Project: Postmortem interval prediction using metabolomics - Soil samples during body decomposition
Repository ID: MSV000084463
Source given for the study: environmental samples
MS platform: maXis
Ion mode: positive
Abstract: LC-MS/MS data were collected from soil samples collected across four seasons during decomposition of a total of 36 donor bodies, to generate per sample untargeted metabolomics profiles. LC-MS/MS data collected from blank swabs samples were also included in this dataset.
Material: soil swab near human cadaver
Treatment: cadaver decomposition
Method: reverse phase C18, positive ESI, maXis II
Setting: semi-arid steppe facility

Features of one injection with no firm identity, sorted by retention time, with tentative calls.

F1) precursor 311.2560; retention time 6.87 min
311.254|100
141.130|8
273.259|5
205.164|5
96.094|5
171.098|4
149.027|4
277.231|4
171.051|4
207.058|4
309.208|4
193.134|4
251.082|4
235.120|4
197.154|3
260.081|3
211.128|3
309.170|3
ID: Tentative composition C17H36NaO3+. Another ion of the same compound would help confirm this.

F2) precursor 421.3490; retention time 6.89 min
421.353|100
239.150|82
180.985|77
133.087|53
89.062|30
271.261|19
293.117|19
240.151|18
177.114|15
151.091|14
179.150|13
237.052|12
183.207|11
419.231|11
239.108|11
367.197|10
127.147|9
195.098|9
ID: Tentative composition C23H49O6+.

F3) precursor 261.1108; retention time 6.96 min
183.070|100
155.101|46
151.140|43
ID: Tentative composition C13H18NaO4+. Another ion of the same compound would help confirm this.

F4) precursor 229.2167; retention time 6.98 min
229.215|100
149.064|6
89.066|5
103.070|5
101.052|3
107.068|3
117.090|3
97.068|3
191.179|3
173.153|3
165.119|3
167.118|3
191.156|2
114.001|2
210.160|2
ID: Tentative composition C14H29O2+. A better scan would help confirm this.

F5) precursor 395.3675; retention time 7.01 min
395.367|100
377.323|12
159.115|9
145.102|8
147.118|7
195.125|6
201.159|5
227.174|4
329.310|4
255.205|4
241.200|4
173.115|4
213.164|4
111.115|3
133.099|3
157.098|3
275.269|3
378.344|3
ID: Tentative composition C29H47+. A better scan would help confirm this.

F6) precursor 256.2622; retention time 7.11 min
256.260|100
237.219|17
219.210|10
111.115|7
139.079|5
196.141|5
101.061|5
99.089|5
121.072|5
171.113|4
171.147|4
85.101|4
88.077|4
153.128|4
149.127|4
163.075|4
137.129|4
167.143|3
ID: Fragments with one fitting formula: 111.115 C8H15+, 88.077 C4H10NO+, 85.101 C6H13+.

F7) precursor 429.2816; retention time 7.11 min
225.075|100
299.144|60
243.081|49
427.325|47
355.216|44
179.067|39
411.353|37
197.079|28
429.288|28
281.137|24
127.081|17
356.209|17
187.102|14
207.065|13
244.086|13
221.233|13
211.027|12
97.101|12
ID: Ion formula C23H41O7+; adduct and structure open. A better scan would help confirm this. Much of the strong signal is not assigned to this ion.

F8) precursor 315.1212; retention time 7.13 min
149.058|100 (C9H9O2+ (piece *CCOC(=O)c1ccccc1))
150.065|23
105.033|14 (C7H5O+ benzoyl)
121.102|6 (C9H13+ (loss of C9H6O5))
237.236|5
171.145|4
ID: Likely Diethylene glycol dibenzoate, O=C(OCCOCCOC(=O)c1ccccc1)c1ccccc1 (C18H18O5, [M+H]+). A better scan would help confirm this. Estimated probability 0.87.
Structure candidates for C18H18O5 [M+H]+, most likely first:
Diethylene glycol dibenzoate, O=C(OCCOCCOC(=O)c1ccccc1)c1ccccc1 87%
something else 13%

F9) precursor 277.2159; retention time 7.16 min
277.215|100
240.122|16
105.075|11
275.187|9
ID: Tentative composition C18H29O2+. A better scan would help confirm this.

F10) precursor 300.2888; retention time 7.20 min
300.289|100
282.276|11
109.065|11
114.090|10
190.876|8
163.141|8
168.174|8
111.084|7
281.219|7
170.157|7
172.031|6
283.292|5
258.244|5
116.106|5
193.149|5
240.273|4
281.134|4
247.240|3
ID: Tentative composition C18H38NO2+.

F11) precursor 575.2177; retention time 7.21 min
337.107|100
365.136|79
261.108|50 (C13H18NaO4+)
366.140|35
338.113|29
262.113|25
573.380|20
259.095|18
384.320|14
572.799|14
339.122|14
573.165|13
187.020|11
538.205|11
263.236|11
383.307|11
277.212|10
163.151|10
ID: Tentative composition C31H36NaO9+. A better scan would help confirm this. Estimated probability 0.61.

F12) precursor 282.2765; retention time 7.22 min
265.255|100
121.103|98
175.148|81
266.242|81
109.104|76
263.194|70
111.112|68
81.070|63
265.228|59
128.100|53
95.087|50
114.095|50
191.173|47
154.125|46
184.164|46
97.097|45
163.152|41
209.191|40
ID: Tentative composition C18H36NO+.

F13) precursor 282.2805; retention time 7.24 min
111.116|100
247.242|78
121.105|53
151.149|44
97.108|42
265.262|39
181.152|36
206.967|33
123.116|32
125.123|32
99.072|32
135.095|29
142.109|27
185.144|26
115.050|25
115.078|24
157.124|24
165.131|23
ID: Losses from the precursor: H2O + NH3 to 247.242. Fragments with one fitting formula: 151.149 C11H19+, 111.116 C8H15+.

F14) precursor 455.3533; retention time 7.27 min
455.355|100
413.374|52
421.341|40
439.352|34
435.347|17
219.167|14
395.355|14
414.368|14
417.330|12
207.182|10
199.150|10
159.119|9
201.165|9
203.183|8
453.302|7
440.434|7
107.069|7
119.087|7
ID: Tentative composition C30H47O3+. A better scan would help confirm this. Much of the strong signal is not assigned to this ion.

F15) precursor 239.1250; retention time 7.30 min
163.073|100 (C10H11O2+ (loss of C3H8O2))
117.093|30 (C6H13O2+ (loss of C7H6O2))
164.081|25
163.049|21
123.040|17
239.127|15 (C13H19O4+ (precursor))
181.069|7
105.035|5 (C7H5O+ (loss of C6H14O3))
ID: Likely formula C13H18O4 ([M+H]+, ion C13H19O4+). Class: Benzene and substituted derivatives. Estimated probability 0.87.
Structure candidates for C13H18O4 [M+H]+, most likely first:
1-(2-hydroxypropoxy)propan-2-yl benzoate, CC(O)COCC(C)OC(=O)c1ccccc1 19%
1-(1-hydroxypropan-2-yloxy)propan-2-yl benzoate, CC(CO)OCC(C)OC(=O)c1ccccc1 7%
something else 74%

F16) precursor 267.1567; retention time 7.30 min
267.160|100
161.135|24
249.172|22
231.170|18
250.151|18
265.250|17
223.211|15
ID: Tentative composition C15H23O4+. A better scan would help confirm this.

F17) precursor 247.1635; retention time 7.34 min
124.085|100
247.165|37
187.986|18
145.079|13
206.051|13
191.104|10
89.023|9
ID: Ion formula C12H19N6+; adduct and structure open. A better scan would help confirm this. Much of the strong signal is not assigned to this ion.

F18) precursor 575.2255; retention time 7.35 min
337.103|100
365.135|98
261.101|42
366.143|31
338.110|28
366.111|26
337.053|22
573.197|20
157.101|18 (C12H13+)
573.351|17
397.355|17
337.005|17
207.103|15 (C12H15O3+)
176.122|14
233.073|14
262.109|14
365.072|14
292.220|13
ID: Likely formula C31H36O9 ([M+Na]+, ion C31H36NaO9+). A better scan would help confirm this. Estimated probability 0.73.

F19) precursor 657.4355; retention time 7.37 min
267.125|100 (C14H19O5+)
545.311|89 (C31H45O8+ (loss of C8H16))
323.185|80 (C18H27O5+)
527.300|43 (C31H43O7+ (loss of C8H18O))
489.256|40
546.318|29
415.172|29 (C23H27O7+)
163.108|24
471.225|20
268.118|17
324.169|17
149.060|14 (C9H9O2+)
490.248|13
324.196|13
528.294|13
163.080|12
219.168|11
601.359|11
ID: [M+H]+ of C39H60O8; best candidate, uncertain: CC(C)(C)c1cc(CCC(=O)OCC(CO)(CO)COC(=O)CCc2cc(C(C)(C)C)c(O)c(C(C)(C)C)c2)cc(C(C)(C)C)c1O. Class: Benzene and substituted derivatives. A better scan would help confirm this. Estimated probability 0.52.
Structure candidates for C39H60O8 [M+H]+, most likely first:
CC(C)(C)c1cc(CCC(=O)OCC(CO)(CO)COC(=O)CCc2cc(C(C)(C)C)c(O)c(C(C)(C)C)c2)cc(C(C)(C)C)c1O 52%
CC(C)(C)c1cc(CCC(=O)OCC(C)(COC(=O)CCc2cc(C(C)(C)C)c(O)c(C(C)(C)C)c2)C(O)O)cc(C(C)(C)C)c1O 3%
something else 45%

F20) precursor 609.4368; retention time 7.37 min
411.362|100 (C29H47O+ (loss of C6H14O7))
412.365|59
393.341|31
429.364|30
607.426|22
447.379|19 (C29H51O3+ (loss of C6H10O5))
159.118|18 (C12H15+)
277.213|15
430.375|15
157.102|12 (C12H13+)
171.114|12
191.057|11 (C7H11O6+)
431.365|11 (C32H47+ (loss of C3H14O8))
322.122|11
271.205|11 (C19H27O+)
383.383|10
109.099|10
607.319|10
ID: Tentative composition C35H61O8+. Estimated probability 0.54.

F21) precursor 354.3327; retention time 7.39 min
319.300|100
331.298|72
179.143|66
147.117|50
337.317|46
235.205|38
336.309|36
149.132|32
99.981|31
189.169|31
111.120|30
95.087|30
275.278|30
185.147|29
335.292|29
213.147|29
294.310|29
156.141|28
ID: Losses from the precursor: C2H4O2 to 294.310. Fragments with one fitting formula: 95.087 C7H11+.

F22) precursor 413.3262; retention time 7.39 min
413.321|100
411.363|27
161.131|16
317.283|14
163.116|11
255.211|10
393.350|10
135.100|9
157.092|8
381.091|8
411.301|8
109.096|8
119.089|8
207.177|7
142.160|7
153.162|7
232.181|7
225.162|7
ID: Fragments with one fitting formula: 153.162 C11H21+, 142.160 C9H20N+, 135.100 C6H15O3+.

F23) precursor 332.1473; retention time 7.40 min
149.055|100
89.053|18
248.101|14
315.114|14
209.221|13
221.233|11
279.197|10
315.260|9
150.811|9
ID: Tentative composition C18H22NO5+. A better scan would help confirm this. Much of the strong signal is not assigned to this ion.

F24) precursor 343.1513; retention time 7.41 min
163.077|100 (C10H11O2+ (loss of C10H12O3))
105.031|29
164.077|13
171.105|9
109.106|8
191.172|7
315.146|7
213.114|6 (C11H17O4+ (loss of C9H6O))
136.977|5
305.254|5
341.303|5
185.123|5
325.273|5
206.177|4
326.277|4
211.203|4
169.101|4 (C13H13+ (loss of C7H10O5))
ID: Likely Di(propylene glycol) dibenzoate, CC(COCC(C)OC(=O)c1ccccc1)OC(=O)c1ccccc1 or a close isomer (C20H22O5, [M+H]+). Class: Benzene and substituted derivatives. A better scan would help confirm this. Estimated probability 0.79.
Structure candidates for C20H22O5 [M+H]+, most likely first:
Di(propylene glycol) dibenzoate, CC(COCC(C)OC(=O)c1ccccc1)OC(=O)c1ccccc1 39%
2-(2-benzoyloxypropoxy)propyl benzoate, CC(COC(=O)c1ccccc1)OCC(C)OC(=O)c1ccccc1 9%
3-(3-benzoyloxypropoxy)propyl benzoate, O=C(OCCCOCCCOC(=O)c1ccccc1)c1ccccc1 8%
2-(1-benzoyloxypropan-2-yloxy)propyl benzoate, CC(COC(=O)c1ccccc1)OC(C)COC(=O)c1ccccc1 7%
something else 37%

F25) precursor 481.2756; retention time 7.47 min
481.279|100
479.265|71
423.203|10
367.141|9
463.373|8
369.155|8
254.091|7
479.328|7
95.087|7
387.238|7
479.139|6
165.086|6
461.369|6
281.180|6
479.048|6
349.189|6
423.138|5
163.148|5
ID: Ion formula C24H42NaO8+; adduct and structure open. Another ion of the same compound would help confirm this.
